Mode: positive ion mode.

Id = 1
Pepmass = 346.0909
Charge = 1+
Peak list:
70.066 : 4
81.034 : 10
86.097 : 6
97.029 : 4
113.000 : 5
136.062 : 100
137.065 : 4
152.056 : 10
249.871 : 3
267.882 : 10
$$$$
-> [M+H]+ of C11H16N5O6P; a weak lead is COP(=O)(O)OC1CC(n2cnc3c(N)ncnc32)OC1CO or something close to it. Eluted at 1.2 min.
Peaks: 70.066: C4H8N+; 81.034: C5H5O+; 86.097: C5H12N+; 113.000: CH6O4P+
Possible structures for C11H16N5O6P [M+H]+ (probability): COP(=O)(O)OC1CC(n2cnc3c(N)ncnc32)OC1CO: 0.41; COP(=O)(O)OCC1OC(n2cnc3c(N)ncnc32)CC1O: 0.06; something else: 0.53

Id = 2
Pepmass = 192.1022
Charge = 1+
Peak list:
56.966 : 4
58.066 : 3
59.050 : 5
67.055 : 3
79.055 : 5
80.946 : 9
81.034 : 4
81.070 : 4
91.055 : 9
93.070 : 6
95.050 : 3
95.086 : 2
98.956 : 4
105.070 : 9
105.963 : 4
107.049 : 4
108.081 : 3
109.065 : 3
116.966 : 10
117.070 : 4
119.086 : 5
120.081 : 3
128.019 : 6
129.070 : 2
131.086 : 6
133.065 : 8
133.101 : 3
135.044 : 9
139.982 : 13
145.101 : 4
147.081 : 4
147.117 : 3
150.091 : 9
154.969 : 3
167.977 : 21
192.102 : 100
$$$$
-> Best ion formula, uncertain: C11H14NO2+. The call may need more than this one scan. Eluted at 2.3 min.
Peaks: 58.066: C3H8N+; 59.050: C3H7O+; 67.055: C5H7+; 79.055: C6H7+; 81.034: C5H5O+; 81.070: C6H9+; 91.055: C7H7+; 93.070: C7H9+ (C4H5NO2 lost); 95.050: C6H7O+ (C5H7NO lost); 95.086: C7H11+ (C4H3NO2 lost); 105.070: C8H9+ (C3H5NO2 lost); 107.049: C7H7O+ (C4H7NO lost); 108.081: C7H10N+ (C4H4O2 lost); 109.065: C7H9O+ (C4H5NO lost); 117.070: C9H9+ (C2H5NO2 lost); 119.086: C9H11+ (C2H3NO2 lost); 120.081: C8H10N+ (C3H4O2 lost); 129.070: C10H9+ (CH5NO2 lost); 131.086: C10H11+ (CH3NO2 lost); 133.065: C9H9O+ (C2H5NO lost); 133.101: C10H13+ (CHNO2 lost); 135.044: C8H7O2+ (C3H7N lost); 147.081: C10H11O+ (CH3NO lost); 150.091: C9H12NO+ (C2H2O lost); 192.102: C11H14NO2+ (precursor)

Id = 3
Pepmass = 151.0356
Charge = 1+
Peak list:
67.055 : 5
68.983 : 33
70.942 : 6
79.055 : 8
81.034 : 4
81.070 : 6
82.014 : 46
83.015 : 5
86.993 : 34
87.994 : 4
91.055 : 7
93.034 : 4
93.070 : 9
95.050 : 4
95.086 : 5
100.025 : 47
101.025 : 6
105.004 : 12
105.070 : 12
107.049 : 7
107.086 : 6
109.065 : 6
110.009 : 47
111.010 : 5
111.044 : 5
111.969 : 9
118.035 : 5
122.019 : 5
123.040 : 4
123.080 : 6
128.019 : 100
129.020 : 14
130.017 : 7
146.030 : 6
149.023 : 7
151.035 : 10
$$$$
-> Probably not a sample metabolite as such: magnesium adduct ion, MgC5H7N2O2+. Eluted at 2.3 min.

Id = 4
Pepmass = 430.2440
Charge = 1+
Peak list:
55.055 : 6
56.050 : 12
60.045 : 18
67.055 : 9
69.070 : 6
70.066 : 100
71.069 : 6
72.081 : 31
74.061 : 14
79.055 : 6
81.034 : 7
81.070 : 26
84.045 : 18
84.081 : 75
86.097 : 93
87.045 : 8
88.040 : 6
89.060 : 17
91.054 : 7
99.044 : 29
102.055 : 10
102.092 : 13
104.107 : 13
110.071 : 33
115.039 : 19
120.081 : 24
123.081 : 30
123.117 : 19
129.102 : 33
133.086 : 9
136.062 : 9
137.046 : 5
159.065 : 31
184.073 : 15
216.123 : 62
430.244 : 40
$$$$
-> Fragments with one fitting formula: 137.046 C5H5N4O+, 129.102 C6H13N2O+, 123.117 C9H15+, 123.081 C8H11O+, 120.081 C8H10N+, 115.039 C5H7O3+, 110.071 C5H8N3+, 104.107 C5H14NO+, 102.092 C5H12NO+, 102.055 C4H8NO2+, 99.044 C5H7O2+, 91.054 C7H7+, 89.060 C4H9O2+, 88.040 C3H6NO2+, 87.045 C4H7O2+, 86.097 C5H12N+, 84.081 C5H10N+, 84.045 C4H6NO+, 81.070 C6H9+, 81.034 C5H5O+, 79.055 C6H7+, 74.061 C3H8NO+, 72.081 C4H10N+, 70.066 C4H8N+, 69.070 C5H9+, 67.055 C5H7+, 60.045 C2H6NO+, 56.050 C3H6N+, 55.055 C4H7+. Candidate ion formulas, none certain: C22H32N5O4+ (score 0.23, explains 100%); C21H36NO8+ (score 0.14, explains 90%). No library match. Eluted at 2.3 min.

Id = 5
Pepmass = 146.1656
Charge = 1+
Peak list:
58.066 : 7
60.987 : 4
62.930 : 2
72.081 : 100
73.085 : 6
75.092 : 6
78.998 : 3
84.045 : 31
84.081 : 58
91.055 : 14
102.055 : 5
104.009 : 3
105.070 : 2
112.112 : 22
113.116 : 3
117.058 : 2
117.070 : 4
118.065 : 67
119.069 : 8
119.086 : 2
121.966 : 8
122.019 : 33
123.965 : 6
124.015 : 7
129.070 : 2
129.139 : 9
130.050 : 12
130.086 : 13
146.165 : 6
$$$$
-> [M+H]+ of C7H19N3, probably spermidine, NCCCCNCCCN. Some main peaks are unassigned, so the spectrum may be mixed. Eluted at 2.3 min.

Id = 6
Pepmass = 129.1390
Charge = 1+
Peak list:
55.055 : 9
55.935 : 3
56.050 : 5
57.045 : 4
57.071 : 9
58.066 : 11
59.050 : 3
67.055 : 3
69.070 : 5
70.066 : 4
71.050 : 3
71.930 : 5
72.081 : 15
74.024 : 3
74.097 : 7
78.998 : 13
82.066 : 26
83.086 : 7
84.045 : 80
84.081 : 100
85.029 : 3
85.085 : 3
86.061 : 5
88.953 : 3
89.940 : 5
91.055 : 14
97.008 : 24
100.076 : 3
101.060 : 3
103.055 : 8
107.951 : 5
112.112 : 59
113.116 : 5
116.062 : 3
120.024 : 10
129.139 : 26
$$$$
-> Likely formula C7H16N2 ([M+H]+, ion C7H17N2+). Eluted at 2.3 min.
Peaks: 55.055: C4H7+ (C3H10N2 lost); 56.050: C3H6N+ (C4H11N lost); 57.045: C2H5N2+ (C5H12 lost); 57.071: C4H9+ (C3H8N2 lost); 58.066: C3H8N+ (C4H9N lost); 69.070: C5H9+ (C2H8N2 lost); 70.066: C4H8N+ (C3H9N lost); 72.081: C4H10N+ (C3H7N lost); 74.097: C4H12N+ (C3H5N lost); 83.086: C6H11+ (CH6N2 lost); 84.081: C5H10N+ (C2H7N lost); 112.112: C7H14N+ (NH3 lost); 129.139: C7H17N2+ (precursor)

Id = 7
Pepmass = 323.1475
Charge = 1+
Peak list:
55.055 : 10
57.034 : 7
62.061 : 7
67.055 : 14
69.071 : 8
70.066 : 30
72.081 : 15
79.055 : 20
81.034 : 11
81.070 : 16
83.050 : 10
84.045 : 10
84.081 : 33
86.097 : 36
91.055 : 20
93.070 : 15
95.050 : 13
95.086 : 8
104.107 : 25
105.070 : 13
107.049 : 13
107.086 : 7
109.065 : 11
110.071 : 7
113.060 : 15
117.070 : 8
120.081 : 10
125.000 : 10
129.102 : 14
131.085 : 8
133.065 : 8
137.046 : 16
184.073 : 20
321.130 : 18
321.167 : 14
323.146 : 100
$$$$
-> Fragments with one fitting formula: 131.085 C10H11+, 129.102 C6H13N2O+, 120.081 C8H10N+, 117.070 C9H9+, 113.060 C6H9O2+, 110.071 C5H8N3+, 109.065 C7H9O+, 107.086 C8H11+, 107.049 C7H7O+, 105.070 C8H9+, 104.107 C5H14NO+, 95.086 C7H11+, 95.050 C6H7O+, 93.070 C7H9+, 91.055 C7H7+, 86.097 C5H12N+, 84.081 C5H10N+, 84.045 C4H6NO+, 83.050 C5H7O+, 81.070 C6H9+, 81.034 C5H5O+, 79.055 C6H7+, 72.081 C4H10N+, 70.066 C4H8N+, 69.071 C5H9+, 67.055 C5H7+, 62.061 C2H8NO+, 57.034 C3H5O+, 55.055 C4H7+. No confident formula. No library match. Eluted at 2.4 min.

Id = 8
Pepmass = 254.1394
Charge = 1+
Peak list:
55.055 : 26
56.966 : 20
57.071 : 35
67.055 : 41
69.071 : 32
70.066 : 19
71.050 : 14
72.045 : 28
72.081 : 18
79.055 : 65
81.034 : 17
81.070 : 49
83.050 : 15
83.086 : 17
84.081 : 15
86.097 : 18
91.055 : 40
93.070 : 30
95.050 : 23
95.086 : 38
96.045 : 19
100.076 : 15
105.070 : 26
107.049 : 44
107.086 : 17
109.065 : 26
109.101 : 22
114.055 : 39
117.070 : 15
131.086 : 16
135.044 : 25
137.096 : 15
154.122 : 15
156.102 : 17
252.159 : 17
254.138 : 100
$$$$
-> Fragments with one fitting formula: 131.086 C10H11+, 117.070 C9H9+, 114.055 C5H8NO2+, 109.101 C8H13+, 109.065 C7H9O+, 107.086 C8H11+, 107.049 C7H7O+, 105.070 C8H9+, 100.076 C5H10NO+, 96.045 C5H6NO+, 95.086 C7H11+, 95.050 C6H7O+, 93.070 C7H9+, 91.055 C7H7+, 86.097 C5H12N+, 84.081 C5H10N+, 83.086 C6H11+, 83.050 C5H7O+, 81.070 C6H9+, 81.034 C5H5O+, 79.055 C6H7+, 72.081 C4H10N+, 72.045 C3H6NO+, 71.050 C4H7O+, 70.066 C4H8N+, 69.071 C5H9+, 67.055 C5H7+, 57.071 C4H9+, 55.055 C4H7+. No confident formula. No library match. Eluted at 2.4 min.

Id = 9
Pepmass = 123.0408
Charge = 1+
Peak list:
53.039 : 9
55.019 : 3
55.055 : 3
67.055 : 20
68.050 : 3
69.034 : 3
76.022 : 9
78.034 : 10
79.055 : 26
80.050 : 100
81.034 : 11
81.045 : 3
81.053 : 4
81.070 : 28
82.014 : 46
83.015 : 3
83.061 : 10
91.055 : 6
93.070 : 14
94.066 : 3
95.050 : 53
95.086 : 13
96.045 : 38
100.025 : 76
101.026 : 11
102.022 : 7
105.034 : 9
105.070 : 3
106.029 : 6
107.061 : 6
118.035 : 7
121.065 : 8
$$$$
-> Probably not a sample metabolite as such: magnesium adduct ion, MgC4H7N2O+. Eluted at 2.4 min.

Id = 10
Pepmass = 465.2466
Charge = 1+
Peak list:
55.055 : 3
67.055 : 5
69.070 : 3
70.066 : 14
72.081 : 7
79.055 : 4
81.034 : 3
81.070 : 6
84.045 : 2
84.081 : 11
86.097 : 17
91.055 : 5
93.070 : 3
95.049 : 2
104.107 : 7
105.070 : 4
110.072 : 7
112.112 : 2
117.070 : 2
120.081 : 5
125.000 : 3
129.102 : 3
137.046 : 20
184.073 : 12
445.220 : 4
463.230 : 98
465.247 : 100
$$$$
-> Fragments with one fitting formula: 110.072 C5H8N3+, 104.107 C5H14NO+, 91.055 C7H7+, 86.097 C5H12N+, 84.081 C5H10N+, 81.070 C6H9+, 72.081 C4H10N+, 70.066 C4H8N+, 67.055 C5H7+. No confident formula. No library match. Eluted at 2.5 min.

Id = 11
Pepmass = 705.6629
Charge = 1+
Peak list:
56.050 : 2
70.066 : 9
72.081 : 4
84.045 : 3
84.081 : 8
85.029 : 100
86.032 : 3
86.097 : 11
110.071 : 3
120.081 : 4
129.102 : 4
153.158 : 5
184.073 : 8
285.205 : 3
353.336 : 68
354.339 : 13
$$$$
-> Possibly a dimer of the ion at 353.336. Fragments with one fitting formula: 86.097 C5H12N+, 85.029 C4H5O2+, 84.081 C5H10N+, 70.066 C4H8N+. No confident formula. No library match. Eluted at 2.7 min.

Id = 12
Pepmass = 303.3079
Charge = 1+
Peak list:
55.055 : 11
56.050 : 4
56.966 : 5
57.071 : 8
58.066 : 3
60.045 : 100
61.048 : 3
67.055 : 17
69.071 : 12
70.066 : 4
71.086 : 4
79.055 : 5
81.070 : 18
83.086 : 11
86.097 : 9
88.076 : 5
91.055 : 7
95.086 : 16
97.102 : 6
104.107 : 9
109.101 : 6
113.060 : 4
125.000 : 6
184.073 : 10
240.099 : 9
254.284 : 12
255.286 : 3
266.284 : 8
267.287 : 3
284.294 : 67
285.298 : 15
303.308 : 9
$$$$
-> Fragments with one fitting formula: 97.102 C7H13+, 95.086 C7H11+, 91.055 C7H7+, 86.097 C5H12N+, 83.086 C6H11+, 81.070 C6H9+, 79.055 C6H7+, 69.071 C5H9+, 67.055 C5H7+, 60.045 C2H6NO+, 57.071 C4H9+, 55.055 C4H7+. No confident formula. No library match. Eluted at 2.8 min.

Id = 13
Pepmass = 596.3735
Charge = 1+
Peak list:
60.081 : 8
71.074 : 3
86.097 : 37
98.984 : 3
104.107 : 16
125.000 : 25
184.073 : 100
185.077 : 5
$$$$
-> Tentatively the lipid LPC 24:6 (C32H54NO7P, [M+H]+). Eluted at 2.9 min.
Peaks: 60.081: C3H10N+; 86.097: C5H12N+; 104.107: C5H14NO+; 125.000: C2H6O4P+; 184.073: C5H15NO4P+

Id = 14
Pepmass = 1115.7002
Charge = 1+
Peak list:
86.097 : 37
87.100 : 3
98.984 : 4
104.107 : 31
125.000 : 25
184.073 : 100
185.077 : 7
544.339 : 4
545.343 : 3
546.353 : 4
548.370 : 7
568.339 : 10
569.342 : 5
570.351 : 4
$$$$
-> Fragments with one fitting formula: 104.107 C5H14NO+, 86.097 C5H12N+. No confident formula. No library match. Eluted at 2.9 min.

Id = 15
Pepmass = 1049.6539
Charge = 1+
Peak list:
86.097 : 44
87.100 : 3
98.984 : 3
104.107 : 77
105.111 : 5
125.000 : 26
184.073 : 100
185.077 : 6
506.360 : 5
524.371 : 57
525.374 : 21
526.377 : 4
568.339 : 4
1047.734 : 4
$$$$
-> Fragments with one fitting formula: 104.107 C5H14NO+, 86.097 C5H12N+. No confident formula. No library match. Eluted at 3.0 min.

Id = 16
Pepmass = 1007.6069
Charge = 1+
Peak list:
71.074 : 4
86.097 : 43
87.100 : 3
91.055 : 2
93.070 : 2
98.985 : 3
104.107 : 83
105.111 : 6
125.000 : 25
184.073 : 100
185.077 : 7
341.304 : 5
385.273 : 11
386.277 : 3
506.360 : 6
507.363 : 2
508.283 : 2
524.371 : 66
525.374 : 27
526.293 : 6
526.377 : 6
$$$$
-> Fragments with one fitting formula: 104.107 C5H14NO+, 86.097 C5H12N+. No confident formula. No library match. Eluted at 3.0 min.

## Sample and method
Organism: Mus musculus
Acquired on: Q Exactive
Run details: material: heart slices; latitude and longitude as deposited: 35.19 N, 97.44 W; extract: methanol-water (1:1); method: C8 column, positive mode, Q Exactive
Title: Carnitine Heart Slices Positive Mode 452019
